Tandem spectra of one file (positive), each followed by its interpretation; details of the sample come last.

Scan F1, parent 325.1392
Strong (above 15% of base peak): 191.081 [C10H11N2O2+],307.128 [C15H19N2O5+ (loss of H2O)]. Weak (below 15%): 69.034 [C4H5O+],70.065 [C4H8N+],71.049 [C4H7O+],81.034 [C5H5O+],84.081 [C5H10N+],86.097 [C5H12N+],99.044 [C5H7O2+],116.070 [C5H10NO2+],175.087 [C10H11N2O+],192.085,325.136 [C15H21N2O6+ precursor].
Interpretation: Likely Quinoxalinedione + 2Methyl +, Cc1cc2[nH]c(=O)c(=O)n(CC(O)C(O)C(O)CO)c2cc1C (C15H20N2O6, [M+H]+). Likely class: Diazanaphthalenes. Elutes at 2.5 min.
Chance of each structure for C15H20N2O6 [M+H]+: Quinoxalinedione + 2Methyl +, Cc1cc2[nH]c(=O)c(=O)n(CC(O)C(O)C(O)CO)c2cc1C: 82% | not listed: 18%

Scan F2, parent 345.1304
Strong (above 15% of base peak): 86.097 [C5H12N+],136.076 [C8H10NO+],345.131 [C14H21N2O8+ precursor]. Weak (below 15%): 70.029 [C3H4NO+],70.065 [C4H8N+],72.081 [C4H10N+],84.081 [C5H10N+],132.044 [C8H6NO+],132.102 [C6H14NO2+],151.061 [C5H11O5+],185.056 [C7H9N2O4+],259.120,298.141,302.124 [C13H20NO7+ (loss of HNCO)].
Interpretation: Tentatively Acetaminophen glucuronide, CC(=O)Nc1ccc(OC2OC(C(=O)O)C(O)C(O)C2O)cc1 or a related isomer (C14H17NO8, [M+NH4]+). The call may need more than this one scan. Elutes at 1.0 min.
Chance of each structure for C14H17NO8 [M+NH4]+: Acetaminophen glucuronide, CC(=O)Nc1ccc(OC2OC(C(=O)O)C(O)C(O)C2O)cc1: 51% | not listed: 49%

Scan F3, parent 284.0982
Strong (above 15% of base peak): 152.057 [C5H6N5O+],153.041 [C5H5N4O2+]. Weak (below 15%): 70.065 [C4H8N+],72.081,84.081 [C5H10N+],110.071 [C5H8N3+],116.070 [C5H10NO2+],130.086,141.102,169.097,266.137.
Interpretation: Tentatively Guanosine, Nc1nc2c(ncn2C2OC(CO)C(O)C2O)c(=O)[nH]1 (C10H13N5O5, [M+H]+). Likely class: Purine nucleosides. Elutes at 0.4 min.
Chance of each structure for C10H13N5O5 [M+H]+: Guanosine, Nc1nc2c(ncn2C2OC(CO)C(O)C2O)c(=O)[nH]1: 65% | not listed: 35%

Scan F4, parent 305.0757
Strong (above 15% of base peak): 144.044 [C9H6NO+],172.039 [C10H6NO2+],190.050 [C10H8NO3+],305.076 [C14H13N2O6+ precursor]. Weak (below 15%): 70.029 [C3H4NO+],70.065,84.081,110.071,116.050 [C8H6N+],173.043,187.087 [C11H11N2O+],189.066 [C10H9N2O2+],199.050 [C11H7N2O2+],215.082 [C12H11N2O2+ (loss of C2H2O4)],241.060,287.067 [C14H11N2O5+ (loss of H2O)].
Interpretation: Tentatively 2-(2-oxo-1,2-dihydroquinoline-4-carboxamido)succinic acid, O=C(O)CC(NC(=O)c1cc(O)nc2ccccc12)C(=O)O or a related isomer (C14H12N2O6, [M+H]+). Likely class: Carboxylic acids and derivatives. Elutes at 1.4 min.
Chance of each structure for C14H12N2O6 [M+H]+: 2-(2-oxo-1,2-dihydroquinoline-4-carboxamido)succinic acid, O=C(O)CC(NC(=O)c1cc(O)nc2ccccc12)C(=O)O: 30% | not listed: 70%

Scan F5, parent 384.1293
Strong (above 15% of base peak): 162.055 [C9H8NO2+],190.050 [C10H8NO3+],222.076 [C11H12NO4+]. Weak (below 15%): 70.065 [C4H8N+],84.081 [C5H10N+],85.028 [C4H5O2+],86.096 [C5H12N+],110.071,116.071 [C5H10NO2+],148.112 [C10H14N+],163.058,204.066 [C11H10NO3+],223.080.
Interpretation: Likely formula C17H21NO9 ([M+H]+, ion C17H22NO9+). Elutes at 2.5 min.

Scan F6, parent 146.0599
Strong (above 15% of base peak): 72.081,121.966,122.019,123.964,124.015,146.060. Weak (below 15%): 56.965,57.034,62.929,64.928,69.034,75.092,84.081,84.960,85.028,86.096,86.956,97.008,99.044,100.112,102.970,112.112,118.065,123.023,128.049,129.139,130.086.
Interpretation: Ion formula probably C9H8NO+. Some main peaks are unassigned, so the spectrum may be mixed. Elutes at 0.7 min.

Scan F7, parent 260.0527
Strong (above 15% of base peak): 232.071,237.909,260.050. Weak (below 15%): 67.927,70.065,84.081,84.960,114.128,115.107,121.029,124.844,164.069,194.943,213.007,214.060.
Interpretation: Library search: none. Formula: undetermined. Low-mass fragments fit 70.065 C4H8N+. Possible markers: 70.065 (proline immonium). Elutes at 1.3 min.

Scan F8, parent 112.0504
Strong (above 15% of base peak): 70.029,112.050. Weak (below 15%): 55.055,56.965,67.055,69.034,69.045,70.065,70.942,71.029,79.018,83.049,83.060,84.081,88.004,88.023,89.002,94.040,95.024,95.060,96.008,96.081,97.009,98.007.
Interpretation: Likely formula C4H5N3O ([M+H]+, ion C4H6N3O+). Elutes at 0.3 min.

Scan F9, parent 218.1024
Strong (above 15% of base peak): 72.081 [C4H10N+],100.039 [C4H6NO2+],101.023 [C4H5O3+],118.086 [C5H12NO2+],154.086 [C8H12NO2+ (loss of CH2O2 + H2O)],154.123,172.097 [C8H14NO3+ (loss of CH2O2)],172.133,191.070,194.943,200.092 [C9H14NO4+ (loss of H2O)]. Weak (below 15%): 55.055,56.050 [C3H6N+],67.055,69.070,73.029 [C3H5O2+],84.081 [C5H10N+],86.096 [C5H12N+],87.044 [C4H7O2+],106.094,109.101 [C8H13+],113.964,121.101,128.951,131.975,134.061,146.163,158.081 [C7H12NO3+ (loss of C2H4O2)],172.953,176.933,176.972,191.023,192.075,195.943,199.996,200.128.
Interpretation: Tentatively 2-(3-carboxypropanoylamino)-3-methylbutanoic acid, CC(C)C(NC(=O)CCC(=O)O)C(=O)O (C9H15NO5, [M+H]+). Likely class: Carboxylic acids and derivatives. Elutes at 1.1 min.
Chance of each structure for C9H15NO5 [M+H]+: 2-(3-carboxypropanoylamino)-3-methylbutanoic acid, CC(C)C(NC(=O)CCC(=O)O)C(=O)O: 61% | not listed: 39%

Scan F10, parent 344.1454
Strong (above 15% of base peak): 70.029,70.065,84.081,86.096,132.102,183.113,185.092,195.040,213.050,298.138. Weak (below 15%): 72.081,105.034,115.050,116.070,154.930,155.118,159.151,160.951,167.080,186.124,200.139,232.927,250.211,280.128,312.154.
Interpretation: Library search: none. Tentative formulas, best first: C14H22N3O7+, score 0.68. Top candidate: [M+H]+ of C14H21N3O7. If C14H22N3O7+: main product ions: 280.128 C13H18N3O4+, 213.050 C8H9N2O5+, 200.139 C9H18N3O2+, 195.040 C8H7N2O4+, 186.124 C8H16N3O2+, 185.092 C8H13N2O3+, 183.113 C9H15N2O2+, 155.118 C8H15N2O+, 132.102 C6H14NO2+, 116.070 C5H10NO2+, 115.050 C4H7N2O2+, 105.034 C7H5O+, 86.096 C5H12N+, 84.081 C5H10N+, 72.081 C4H10N+, 70.065 C4H8N+, 70.029 C3H4NO+. Elutes at 1.8 min.

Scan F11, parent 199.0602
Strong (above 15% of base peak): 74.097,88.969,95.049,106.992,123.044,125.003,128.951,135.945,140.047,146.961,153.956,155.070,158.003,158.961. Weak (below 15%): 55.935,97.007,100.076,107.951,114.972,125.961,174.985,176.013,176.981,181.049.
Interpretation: Likely formula C9H10O5 ([M+H]+, ion C9H11O5+). Some main peaks are unassigned, so the spectrum may be mixed. Elutes at 2.3 min.

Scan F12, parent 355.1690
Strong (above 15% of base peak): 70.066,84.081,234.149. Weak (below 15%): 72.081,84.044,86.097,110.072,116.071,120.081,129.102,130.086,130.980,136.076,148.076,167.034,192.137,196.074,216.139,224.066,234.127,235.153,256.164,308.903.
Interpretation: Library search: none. Formula: undetermined. Low-mass fragments fit 130.086 C6H12NO2+, 116.071 C5H10NO2+, 86.097 C5H12N+, 84.081 C5H10N+, 72.081 C4H10N+, 70.066 C4H8N+. Possible markers: 84.081 (lysine or pipecolate immonium), 70.066 (proline immonium). Elutes at 2.2 min.

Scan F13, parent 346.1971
Strong (above 15% of base peak): 70.066 [C4H8N+],72.081 [C4H10N+],84.081 [C5H10N+],86.097 [C5H12N+],110.071 [C5H8N3+],155.118 [C8H15N2O+],156.077 [C6H10N3O2+],187.108 [C8H15N2O3+],201.123 [C9H17N2O3+],269.174,328.164 [C15H24N2O6+•]. Weak (below 15%): 74.060 [C3H8NO+],96.081 [C6H10N+],107.085,113.107 [C6H13N2+],116.071 [C5H10NO2+],118.086,128.071 [C6H10NO2+],135.080 [C9H11O+],137.097,141.102,142.086 [C7H12NO2+],151.112,183.112,188.128,191.143,193.122,215.102 [C9H15N2O4+],215.141,229.118 [C10H17N2O4+],233.154,241.135,248.022,251.164,267.206.
Interpretation: Likely formula C15H27N3O6 ([M+H]+, ion C15H28N3O6+). Elutes at 2.3 min.
Chance of each structure for C15H27N3O6 [M+H]+: Leu-Asp-Val, CC(C)CC(N)C(=O)NC(CC(=O)O)C(=O)NC(C(=O)O)C(C)C: 21% | Ile-Asp-Val, CCC(C)C(N)C(=O)NC(CC(=O)O)C(=O)NC(C(=O)O)C(C)C: 11% | Asp-Ile-Val, CCC(C)C(NC(=O)C(N)CC(=O)O)C(=O)NC(C(=O)O)C(C)C: 10% | Asp-Leu-Val, CC(C)CC(NC(=O)C(N)CC(=O)O)C(=O)NC(C(=O)O)C(C)C: 10% | not listed: 48%

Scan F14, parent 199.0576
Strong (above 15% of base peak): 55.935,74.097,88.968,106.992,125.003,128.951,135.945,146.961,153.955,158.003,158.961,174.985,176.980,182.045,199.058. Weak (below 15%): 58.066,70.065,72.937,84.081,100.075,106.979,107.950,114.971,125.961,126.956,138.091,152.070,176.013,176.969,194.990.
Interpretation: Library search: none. Formula: undetermined. Elutes at 0.7 min.

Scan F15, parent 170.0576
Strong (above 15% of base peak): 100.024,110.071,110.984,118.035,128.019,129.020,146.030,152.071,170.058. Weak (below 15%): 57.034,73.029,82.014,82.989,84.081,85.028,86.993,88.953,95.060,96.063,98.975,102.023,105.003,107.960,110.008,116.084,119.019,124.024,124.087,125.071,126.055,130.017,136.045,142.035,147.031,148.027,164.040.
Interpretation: Ion formula probably C6H13KNO2+. Another ion of the same compound would help confirm this. Some main peaks are unassigned, so the spectrum may be mixed. Elutes at 0.3 min.

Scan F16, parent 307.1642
Strong (above 15% of base peak): 84.081 [C5H10N+],159.092 [C10H11N2+],261.159 [C15H21N2O2+ (loss of CH2O2)],307.164 [C16H23N2O4+ precursor]. Weak (below 15%): 58.066 [C3H8N+],65.898,70.065 [C4H8N+],72.081 [C4H10N+],74.060 [C3H8NO+],84.044 [C4H6NO+],86.096 [C5H12N+],102.054 [C4H8NO2+],116.071 [C5H10NO2+],126.091 [C7H12NO+],130.050 [C5H8NO3+],130.065 [C9H8N+],130.086 [C6H12NO2+],132.081 [C9H10N+],137.107 [C8H13N2+],138.055 [C7H8NO2+],160.095,170.060,202.028,242.032,260.045,262.164,266.009,266.188,289.117.
Interpretation: Ion formula probably C16H23N2O4+. The call may need more than this one scan. Elutes at 0.7 min.

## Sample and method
Sample origin: Mus musculus
Acquired on: Q Exactive
Preparation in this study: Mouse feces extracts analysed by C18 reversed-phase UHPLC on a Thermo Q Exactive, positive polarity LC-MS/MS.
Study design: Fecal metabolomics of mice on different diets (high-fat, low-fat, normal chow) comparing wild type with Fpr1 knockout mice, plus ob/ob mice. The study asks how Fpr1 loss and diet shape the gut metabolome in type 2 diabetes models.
Sample metadata: genotype: wild type; medium: normal chow diet; material: feces
Title: SEED - Fpr1
